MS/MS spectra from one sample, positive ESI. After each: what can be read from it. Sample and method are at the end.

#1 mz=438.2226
132.0687[100] (C8H8N2+•); 245.1505[81] (C11H21N2O4+); 213.1243[22] (C10H17N2O3+); 142.0526[15] (C9H6N2+•); 199.1431[15]; 227.1425[12] (C14H17N3+•); 116.0743[9]; 120.0870[9]; 276.1437[7]; 166.0846[6]; 214.1299[6]; 144.1032[6] (C7H14NO2+); 133.0534[6]; 255.1319[6]; 159.0769[6] (C6H11N2O3+); 114.0952[6]; 199.1863[5]; 419.1642[5]; 273.1520[5]; 133.0762[5] (C8H9N2+); 436.2601[5]; 173.1349[5]; 246.1507[5] (C15H20NO2+); 422.2127[4]; 171.1172[4] (C13H15+); 193.0969[4] (C10H13N2O2+); 183.1154[4]; 184.1338[4] (C10H18NO2+); 237.1240[4] (C12H17N2O3+); 130.1061[4]; 249.1031[4]
What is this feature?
Ion C21H32N3O7+, likely [M+H]+ of C21H31N3O7; structure open. It comes off at 3.1 min.
Possible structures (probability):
- CC(C)CC(NC(=O)C(N)CC(CO)C(=O)O)C(=O)NC(Cc1ccccc1)C(=O)O as [M+H]+ (in silico): 0.08
- Pyloricidin C, CC(C)CC(N)C(=O)NC(CO)C(O)C(O)C(O)C(=O)NC(CC(=O)O)c1ccccc1 as [M+H-H2O]+: 0.05
- CCC(C)C(NC(=O)C(CO)NC(=O)C(C)O)C(=O)NC(Cc1ccccc1)C(=O)O as [M+H]+ (in silico): 0.03
- other: 0.84

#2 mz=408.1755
166.0526[100] (C11H6N2+•); 152.1099[55]; 204.0657[22] (C11H10NO3+); 167.0550[10]; 120.0854[9]; 345.1409[5]; 205.0691[5]; 234.1156[4]; 249.0909[4] (C17H13O2+)
Best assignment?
Ion formula probably C19H26N3O7+. It comes off at 3.1 min.

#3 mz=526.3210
213.1243[100] (C10H17N2O3+); 173.1308[33]; 214.1290[16]; 201.1247[14] (C9H17N2O3+); 116.0749[11]; 296.1927[7] (C10H26N5O5+); 185.0965[4] (C13H13O+)
Best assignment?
Ion C25H44N5O7+, likely [M+H]+ of C25H43N5O7; structure open. Likely class: Polypeptides. It comes off at 3.1 min.
Possible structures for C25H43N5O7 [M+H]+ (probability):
- CCC(C)C(NC(=O)C(CO)NC(=O)C(N)CC(C)C)C(=O)N1CCCC1C(=O)N1CCCC1C(=O)O: 0.10
- other: 0.90

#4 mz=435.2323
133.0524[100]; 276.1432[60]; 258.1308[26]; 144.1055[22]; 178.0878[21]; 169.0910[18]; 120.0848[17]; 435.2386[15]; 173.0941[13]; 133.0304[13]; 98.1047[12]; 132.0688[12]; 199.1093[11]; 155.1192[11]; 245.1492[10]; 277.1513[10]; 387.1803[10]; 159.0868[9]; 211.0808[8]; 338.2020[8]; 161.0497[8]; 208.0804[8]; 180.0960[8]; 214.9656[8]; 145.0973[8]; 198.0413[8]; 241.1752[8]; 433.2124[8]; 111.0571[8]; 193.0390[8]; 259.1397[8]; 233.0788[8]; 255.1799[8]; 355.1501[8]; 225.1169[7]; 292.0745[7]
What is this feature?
Small ions: 155.1192 C8H15N2O+, 145.0973 C6H13N2O2+. No confident formula. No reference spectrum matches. It comes off at 3.1 min.

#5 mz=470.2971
214.1559[100] (C10H20N3O2+); 197.1301[54] (C10H17N2O2+); 196.1460[42] (C10H18N3O+); 242.1514[37] (C11H20N3O3+); 224.1412[28] (C11H18N3O2+); 116.0746[16]; 355.2336[14] (C17H31N4O4+); 169.1343[13] (C9H17N2O+); 229.1559[11] (C11H21N2O3+); 215.1562[10] (C14H19N2+); 225.1244[9] (C11H17N2O3+); 337.2232[8]; 133.0531[7]; 141.0704[7] (C11H9+); 338.2060[7] (C12H28N5O6+); 152.1086[6] (C9H14NO+); 243.1484[6]; 129.0658[6] (C5H9N2O2+); 198.1350[5]; 199.1801[5]; 213.1208[5] (C5H17N4O5+); 292.2017[4] (C16H26N3O2+)
Best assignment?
Ion formula probably C22H40N5O6+. It comes off at 3.1 min.
Possible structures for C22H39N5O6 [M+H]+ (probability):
- Gln-Leu-Leu-Pro, CC(C)CC(NC(=O)C(N)CCC(N)=O)C(=O)NC(CC(C)C)C(=O)N1CCCC1C(=O)O: 0.17
- other: 0.83

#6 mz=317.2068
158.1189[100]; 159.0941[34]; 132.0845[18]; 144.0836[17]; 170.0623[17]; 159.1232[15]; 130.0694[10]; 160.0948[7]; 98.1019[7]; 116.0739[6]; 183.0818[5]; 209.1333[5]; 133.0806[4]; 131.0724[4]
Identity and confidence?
The ion is C15H29N2O5+. This scan alone may not settle the call. Much of the strong signal is not assigned to this ion. It comes off at 3.2 min.

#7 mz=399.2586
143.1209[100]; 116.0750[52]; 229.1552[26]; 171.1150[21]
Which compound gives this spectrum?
Ion C19H35N4O5+, likely [M+H]+ of C19H34N4O5; structure open. Much of the strong signal is not assigned to this ion. It comes off at 3.2 min.

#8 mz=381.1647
222.0768[100] (C11H12NO4+); 204.0660[19] (C11H10NO3+); 223.0790[11]; 232.0619[8] (C12H10NO4+); 136.0801[7]; 178.0511[6] (C9H8NO3+)
Best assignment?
Ion C18H25N2O7+, likely [M+H]+ of C18H24N2O7; structure open. It comes off at 3.2 min.

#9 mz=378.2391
185.1665[100] (C10H21N2O+); 120.0853[71]; 222.0772[53] (C11H12NO4+); 263.1394[38] (C14H19N2O3+); 221.1328[28] (C17H17+); 239.1383[23]; 166.0872[20] (C9H12NO2+); 176.1048[19] (C6H14N3O3+); 265.1549[18] (C14H21N2O3+); 136.0790[14]; 257.1178[14]; 187.1177[14]; 191.1078[14] (C12H15O2+); 197.0938[13] (C9H13N2O3+); 361.1551[13]; 187.1531[13]; 303.1534[12]; 159.1165[11]; 213.0658[11]; 269.1142[11]; 186.1692[11]; 149.0599[11] (C9H9O2+); 285.1482[11] (C18H21O3+ (C2H11N3O lost)); 174.1137[11] (C8H16NO3+); 341.0575[10]; 197.1323[10] (C15H17+); 255.1453[10]; 213.0949[10]; 143.0950[9]; 165.0163[9]; 291.1543[9]; 132.0863[9]; 195.1228[9]; 376.2533[9]; 198.1145[9] (C10H16NO3+); 233.1512[9] (C10H21N2O4+)
What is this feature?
Ion C20H32N3O4+, likely [M+H]+ of C20H31N3O4; structure open. This scan alone may not settle the call. It comes off at 3.2 min.
Possible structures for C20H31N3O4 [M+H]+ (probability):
- Val-Leu-Phe, CC(C)CC(NC(=O)C(N)C(C)C)C(=O)NC(Cc1ccccc1)C(=O)O: 0.11
- Val-Ile-Phe, CCC(C)C(NC(=O)C(N)C(C)C)C(=O)NC(Cc1ccccc1)C(=O)O: 0.11
- Ile-Val-Phe, CCC(C)C(N)C(=O)NC(C(=O)NC(Cc1ccccc1)C(=O)O)C(C)C: 0.09
- Leu-Val-Phe, CC(C)CC(N)C(=O)NC(C(=O)NC(Cc1ccccc1)C(=O)O)C(C)C: 0.09
- other: 0.60

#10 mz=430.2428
216.1236[100] (C10H18NO4+); 159.0695[30] (C10H9NO+•); 217.1284[18]; 123.1221[17]; 102.0978[9]; 242.1364[7]; 202.1079[7] (C9H16NO4+); 116.0751[6]; 120.0862[6]; 173.1359[6]; 99.0486[6]; 115.0430[6]; 263.1350[6]; 129.1073[5]; 311.1358[5]; 187.1140[5]; 181.0932[4]; 415.1590[4]; 171.1501[4]
Identity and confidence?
Ion formula probably C21H36NO8+. It comes off at 3.3 min.

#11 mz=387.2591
196.1457[100] (C10H18N3O+); 197.1290[68] (C10H17N2O2+); 214.1559[38] (C10H20N3O2+); 146.1216[26]; 224.1383[21]; 152.1082[14] (C9H14NO+); 215.1393[13] (C10H19N2O3+); 259.2026[12] (C13H27N2O3+); 169.1348[12] (C9H17N2O+); 215.1578[11]; 141.0692[10]; 167.1066[10] (C10H15O2+); 211.1487[9] (C16H19+); 207.1045[9]; 207.1388[9] (C13H19O2+); 198.1400[9]; 287.1972[8] (C14H27N2O4+); 369.2429[7]; 185.0978[7] (C13H13O+); 305.1747[7]; 242.1518[7] (C11H20N3O3+); 227.1400[6] (C11H19N2O3+); 245.1491[6]; 159.1220[6]; 175.1118[6] (C12H15O+); 385.2133[6]; 149.1003[6]; 119.0906[6]; 335.2386[6]; 221.1492[6] (C9H21N2O4+); 187.1126[5] (C13H15O+); 185.1310[5]; 222.1091[5] (C7H16N3O5+); 95.0574[5]; 120.0823[5] (C8H10N+); 199.1149[5]
Identity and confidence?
Ion formula probably C18H35N4O5+. This scan alone may not settle the call. It comes off at 3.4 min.

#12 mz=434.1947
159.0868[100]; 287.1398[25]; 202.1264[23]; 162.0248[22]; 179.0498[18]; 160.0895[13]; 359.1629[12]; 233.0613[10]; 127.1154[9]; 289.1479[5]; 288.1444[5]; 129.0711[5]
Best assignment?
Ion C18H32N3O7S+, likely [M+H]+ of C18H31N3O7S; structure open. It comes off at 3.4 min.

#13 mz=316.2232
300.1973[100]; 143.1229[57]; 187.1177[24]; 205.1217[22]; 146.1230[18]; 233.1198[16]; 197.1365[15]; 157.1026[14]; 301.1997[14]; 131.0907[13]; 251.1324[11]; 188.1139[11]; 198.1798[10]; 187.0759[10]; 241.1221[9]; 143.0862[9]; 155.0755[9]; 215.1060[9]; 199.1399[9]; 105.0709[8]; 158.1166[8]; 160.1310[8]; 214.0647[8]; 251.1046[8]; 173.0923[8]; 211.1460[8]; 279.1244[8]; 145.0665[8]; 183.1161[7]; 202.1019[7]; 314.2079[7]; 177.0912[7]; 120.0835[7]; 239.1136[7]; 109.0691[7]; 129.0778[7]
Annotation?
Ion formula probably C15H30N3O4+. This spectrum alone may not be enough to confirm it. Much of the strong signal is not assigned to this ion. It comes off at 3.4 min.

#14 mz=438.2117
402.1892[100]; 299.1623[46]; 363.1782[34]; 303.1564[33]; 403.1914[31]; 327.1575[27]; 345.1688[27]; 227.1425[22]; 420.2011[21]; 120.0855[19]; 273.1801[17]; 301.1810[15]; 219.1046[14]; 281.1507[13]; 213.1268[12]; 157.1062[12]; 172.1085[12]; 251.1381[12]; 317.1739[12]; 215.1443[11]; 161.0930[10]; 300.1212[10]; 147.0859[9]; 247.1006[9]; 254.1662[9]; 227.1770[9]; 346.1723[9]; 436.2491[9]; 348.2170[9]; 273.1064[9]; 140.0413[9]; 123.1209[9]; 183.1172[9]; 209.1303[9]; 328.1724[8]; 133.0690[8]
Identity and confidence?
Ion formula probably C22H32NO8+. This scan alone may not settle the call. It comes off at 3.4 min.

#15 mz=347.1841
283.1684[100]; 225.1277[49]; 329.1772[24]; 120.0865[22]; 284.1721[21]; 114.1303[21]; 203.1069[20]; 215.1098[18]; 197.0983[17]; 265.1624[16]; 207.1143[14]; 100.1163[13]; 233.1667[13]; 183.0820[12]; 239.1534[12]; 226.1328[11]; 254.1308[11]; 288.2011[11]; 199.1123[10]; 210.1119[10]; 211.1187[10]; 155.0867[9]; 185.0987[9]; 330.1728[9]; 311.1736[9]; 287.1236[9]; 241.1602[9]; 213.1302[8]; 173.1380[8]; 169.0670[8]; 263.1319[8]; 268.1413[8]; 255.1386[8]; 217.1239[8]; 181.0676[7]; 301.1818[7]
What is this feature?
Ion C20H27O5+, likely [M+H]+ of C20H26O5; structure open. It comes off at 3.5 min.

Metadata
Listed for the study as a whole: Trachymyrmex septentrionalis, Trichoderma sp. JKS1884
Acquired on: maXis
Run details: extract: dichloromethane:methanol 2:1; treatment: PBS control; time: day 4; material: fungus garden
Project: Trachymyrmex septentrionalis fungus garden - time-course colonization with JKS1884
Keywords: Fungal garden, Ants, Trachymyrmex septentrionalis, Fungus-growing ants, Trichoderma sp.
